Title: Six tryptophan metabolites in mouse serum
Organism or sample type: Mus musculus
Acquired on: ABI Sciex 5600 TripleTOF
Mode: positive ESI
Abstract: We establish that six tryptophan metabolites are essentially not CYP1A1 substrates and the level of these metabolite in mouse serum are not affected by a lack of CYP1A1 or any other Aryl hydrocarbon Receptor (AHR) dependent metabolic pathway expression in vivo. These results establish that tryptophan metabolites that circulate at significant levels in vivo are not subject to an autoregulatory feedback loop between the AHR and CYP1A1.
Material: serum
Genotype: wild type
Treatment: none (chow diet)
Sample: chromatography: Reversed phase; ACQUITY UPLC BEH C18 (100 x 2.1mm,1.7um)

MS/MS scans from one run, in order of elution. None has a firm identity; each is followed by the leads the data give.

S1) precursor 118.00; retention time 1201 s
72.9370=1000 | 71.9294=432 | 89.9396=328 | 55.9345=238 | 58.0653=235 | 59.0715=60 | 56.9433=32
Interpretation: Likely inorganic or metal-containing ion. Confidence 0.80.

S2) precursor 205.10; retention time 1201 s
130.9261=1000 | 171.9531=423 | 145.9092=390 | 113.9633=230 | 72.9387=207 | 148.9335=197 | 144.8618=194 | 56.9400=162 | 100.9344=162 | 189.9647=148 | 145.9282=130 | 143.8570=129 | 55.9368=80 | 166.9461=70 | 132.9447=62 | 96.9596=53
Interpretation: Likely inorganic or metal-containing ion. A better scan would help confirm this. Confidence 0.78.

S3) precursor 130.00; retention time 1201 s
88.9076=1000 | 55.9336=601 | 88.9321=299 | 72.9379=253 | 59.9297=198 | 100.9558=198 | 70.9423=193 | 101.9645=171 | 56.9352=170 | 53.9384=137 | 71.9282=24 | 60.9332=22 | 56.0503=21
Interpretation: Likely inorganic or metal-containing ion. Confidence 0.80.

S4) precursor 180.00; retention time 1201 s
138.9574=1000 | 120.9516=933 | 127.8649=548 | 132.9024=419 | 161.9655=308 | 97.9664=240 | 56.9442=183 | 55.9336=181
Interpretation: Likely inorganic or metal-containing ion. A better scan would help confirm this. Confidence 0.78.

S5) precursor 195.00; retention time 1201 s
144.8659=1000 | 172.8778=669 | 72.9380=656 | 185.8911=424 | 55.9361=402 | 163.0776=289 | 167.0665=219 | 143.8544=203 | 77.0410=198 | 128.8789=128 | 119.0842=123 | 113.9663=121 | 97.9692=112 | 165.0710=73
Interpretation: Likely inorganic or metal-containing ion. A better scan would help confirm this. Confidence 0.78.

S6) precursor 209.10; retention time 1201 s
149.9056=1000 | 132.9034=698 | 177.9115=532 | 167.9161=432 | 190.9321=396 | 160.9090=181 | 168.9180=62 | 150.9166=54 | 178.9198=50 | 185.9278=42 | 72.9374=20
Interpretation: Likely inorganic or metal-containing ion. Confidence 0.80.

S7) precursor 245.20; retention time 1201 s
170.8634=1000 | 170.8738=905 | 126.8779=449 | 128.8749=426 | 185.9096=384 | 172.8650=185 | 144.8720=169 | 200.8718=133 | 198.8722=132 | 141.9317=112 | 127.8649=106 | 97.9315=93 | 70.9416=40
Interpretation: Likely inorganic or metal-containing ion. A better scan would help confirm this. Confidence 0.78.

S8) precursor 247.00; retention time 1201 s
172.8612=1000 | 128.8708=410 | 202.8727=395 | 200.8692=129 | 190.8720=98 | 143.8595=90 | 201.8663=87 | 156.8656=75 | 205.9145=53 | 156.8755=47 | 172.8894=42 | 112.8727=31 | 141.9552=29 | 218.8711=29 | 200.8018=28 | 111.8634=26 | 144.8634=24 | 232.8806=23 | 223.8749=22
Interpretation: Likely inorganic or metal-containing ion. Confidence 0.80.

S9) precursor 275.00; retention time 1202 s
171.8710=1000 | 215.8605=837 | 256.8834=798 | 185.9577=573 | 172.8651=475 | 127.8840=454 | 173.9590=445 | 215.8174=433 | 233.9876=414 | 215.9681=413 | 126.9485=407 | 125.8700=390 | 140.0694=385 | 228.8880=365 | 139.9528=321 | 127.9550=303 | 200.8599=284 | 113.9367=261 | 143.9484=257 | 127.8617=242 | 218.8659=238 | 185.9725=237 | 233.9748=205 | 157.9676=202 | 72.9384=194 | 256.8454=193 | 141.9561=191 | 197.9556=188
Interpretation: Likely inorganic or metal-containing ion. A better scan would help confirm this. Confidence 0.78.
